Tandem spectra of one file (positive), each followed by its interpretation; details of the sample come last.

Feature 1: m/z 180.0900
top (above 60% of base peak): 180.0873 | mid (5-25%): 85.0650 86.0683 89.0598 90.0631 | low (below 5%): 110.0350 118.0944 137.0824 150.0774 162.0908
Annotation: Low-mass fragments fit 137.0824 C6H9N4+, 110.0350 C4H4N3O+, 85.0650 C5H9O+. Retention 1.1 min.

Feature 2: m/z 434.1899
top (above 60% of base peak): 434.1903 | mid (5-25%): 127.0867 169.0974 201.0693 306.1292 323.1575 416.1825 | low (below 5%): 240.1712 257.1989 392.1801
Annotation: C17H32N5O4S2+; most likely C17H31N5O4S2 as [M+H]+. No structure assigned. Likely class: Carboxylic acids and derivatives. Confidence 0.85. Retention 1.1 min.
Annotated peaks: 127.0867 C6H11N2O+; 169.0974 C8H13N2O2+; 240.1712 C12H22N3O2+; 323.1575 C12H27N4O2S2+; 434.1903 C17H32N5O4S2+ (precursor)

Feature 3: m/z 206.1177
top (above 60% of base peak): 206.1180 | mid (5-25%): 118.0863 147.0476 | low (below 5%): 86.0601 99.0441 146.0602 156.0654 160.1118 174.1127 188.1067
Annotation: Composition C12H16NO2+; not identified further. Confidence 0.93. Retention 1.1 min.
Annotated peaks: 86.0601 C4H8NO+; 99.0441 C5H7O2+; 118.0863 C5H12NO2+ (loss of C7H4); 146.0602 C9H8NO+ (loss of C3H8O); 160.1118 C11H14N+ (loss of CH2O2); 188.1067 C12H14NO+ (loss of H2O); 206.1180 C12H16NO2+ (precursor)

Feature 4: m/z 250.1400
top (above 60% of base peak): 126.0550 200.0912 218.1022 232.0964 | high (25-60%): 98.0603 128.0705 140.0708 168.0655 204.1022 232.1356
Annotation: Low-mass fragments fit 140.0708 C7H10NO2+, 128.0705 C6H10NO2+, 126.0550 C6H8NO2+, 98.0603 C5H8NO+. Retention 1.1 min.

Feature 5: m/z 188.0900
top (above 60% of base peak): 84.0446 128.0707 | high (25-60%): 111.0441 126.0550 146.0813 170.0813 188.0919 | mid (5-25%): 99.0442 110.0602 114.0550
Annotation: C8H14NO4+; most likely C8H13NO4 as [M+H]+. No structure assigned. Confidence 0.83. Retention 1.2 min.
Annotated peaks: 84.0446 C4H6NO+; 99.0442 C5H7O2+ (loss of C3H7NO2); 110.0602 C6H8NO+ (loss of C2H6O3); 111.0441 C6H7O2+ (loss of C2H7NO2); 114.0550 C5H8NO2+ (loss of C3H6O2); 126.0550 C6H8NO2+ (loss of C2H6O2); 128.0707 C6H10NO2+ (loss of C2H4O2); 146.0813 C6H12NO3+ (loss of C2H2O); 170.0813 C8H12NO3+ (loss of H2O); 188.0919 C8H14NO4+ (precursor)

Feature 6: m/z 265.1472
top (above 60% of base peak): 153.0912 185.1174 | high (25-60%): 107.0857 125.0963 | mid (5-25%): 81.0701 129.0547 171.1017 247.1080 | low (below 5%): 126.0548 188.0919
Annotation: Formula candidates: C12H25O4S+ 0.64. Top candidate: [M+H]+ of C12H24O4S. Assuming C12H25O4S+: main product ions: 185.1174 C10H17O3+, 171.1017 C9H15O3+, 153.0912 C9H13O2+, 129.0547 C6H9O3+, 125.0963 C8H13O+, 107.0857 C8H11+, 81.0701 C6H9+. Retention 1.2 min.

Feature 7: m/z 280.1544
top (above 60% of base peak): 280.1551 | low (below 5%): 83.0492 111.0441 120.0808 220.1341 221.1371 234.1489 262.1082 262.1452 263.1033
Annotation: Composition C15H22NO4+; not identified further. Confidence 0.92. Retention 1.2 min.
Annotated peaks: 83.0492 C5H7O+; 111.0441 C6H7O2+; 120.0808 C8H10N+; 220.1341 C13H18NO2+ (loss of C2H4O2); 234.1489 C14H20NO2+ (loss of CH2O2); 280.1551 C15H22NO4+ (precursor)

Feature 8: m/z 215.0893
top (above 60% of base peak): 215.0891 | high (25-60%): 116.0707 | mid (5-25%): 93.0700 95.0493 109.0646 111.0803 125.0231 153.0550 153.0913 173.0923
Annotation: Best ion formula, uncertain: C8H16NaO5+. Retention 1.2 min.

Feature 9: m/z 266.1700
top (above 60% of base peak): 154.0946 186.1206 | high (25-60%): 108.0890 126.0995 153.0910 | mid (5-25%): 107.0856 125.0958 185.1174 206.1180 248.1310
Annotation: Low-mass fragments fit 107.0856 C8H11+. Retention 1.2 min.

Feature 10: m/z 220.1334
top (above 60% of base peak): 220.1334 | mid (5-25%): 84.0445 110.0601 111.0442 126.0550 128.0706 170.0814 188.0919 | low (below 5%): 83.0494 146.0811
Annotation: C13H18NO2+; most likely C13H17NO2 as [M+H]+. No structure assigned. Confidence 0.79. Retention 1.2 min.
Annotated peaks: 83.0494 C5H7O+; 84.0445 C4H6NO+; 110.0601 C6H8NO+; 111.0442 C6H7O2+; 126.0550 C6H8NO2+ (loss of C7H10); 128.0706 C6H10NO2+ (loss of C7H8); 220.1334 C13H18NO2+ (precursor)

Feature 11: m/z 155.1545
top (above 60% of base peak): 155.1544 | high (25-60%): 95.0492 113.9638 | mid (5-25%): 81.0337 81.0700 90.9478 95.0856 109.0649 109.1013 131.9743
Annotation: Low-mass fragments fit 109.1013 C8H13+, 95.0856 C7H11+, 81.0700 C6H9+. Retention 1.2 min.

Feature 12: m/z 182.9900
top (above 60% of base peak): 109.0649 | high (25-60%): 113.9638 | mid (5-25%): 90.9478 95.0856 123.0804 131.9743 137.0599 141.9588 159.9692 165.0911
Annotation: Likely inorganic or metal-containing ion. Confidence 0.80. Retention 1.2 min.

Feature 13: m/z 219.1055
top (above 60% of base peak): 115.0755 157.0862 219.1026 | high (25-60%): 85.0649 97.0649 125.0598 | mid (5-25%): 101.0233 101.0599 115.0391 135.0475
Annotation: Formula candidates: C10H19O3S+ 0.54. Assuming C10H19O3S+: assigned ions: 157.0862 C8H13O3+, 135.0475 C5H11O2S+, 125.0598 C7H9O2+, 115.0755 C6H11O2+, 115.0391 C5H7O3+, 101.0599 C5H9O2+, 101.0233 C4H5O3+, 97.0649 C6H9O+, 85.0649 C5H9O+. Retention 1.2 min.

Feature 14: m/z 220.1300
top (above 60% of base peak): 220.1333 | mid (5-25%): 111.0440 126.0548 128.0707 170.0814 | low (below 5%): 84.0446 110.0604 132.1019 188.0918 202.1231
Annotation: Formula candidates: C8H18N3O4+ 0.58. Top candidate: [M+H]+ of C8H17N3O4. Assuming C8H18N3O4+: fragments: 132.1019 C6H14NO2+, 128.0707 C6H10NO2+, 126.0548 C6H8NO2+, 111.0440 C6H7O2+, 110.0604 C6H8NO+, 84.0446 C4H6NO+. Retention 1.3 min.

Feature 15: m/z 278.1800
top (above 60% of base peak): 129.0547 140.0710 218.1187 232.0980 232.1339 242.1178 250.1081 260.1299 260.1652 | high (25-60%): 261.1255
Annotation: No confident match or formula. Retention 1.3 min.

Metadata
Source given for the study: environmental samples
Instrument: Q Exactive
Setting: coral reef, Moorea
Material: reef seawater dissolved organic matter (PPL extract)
Extract: solid-phase extraction (PPL)
Title: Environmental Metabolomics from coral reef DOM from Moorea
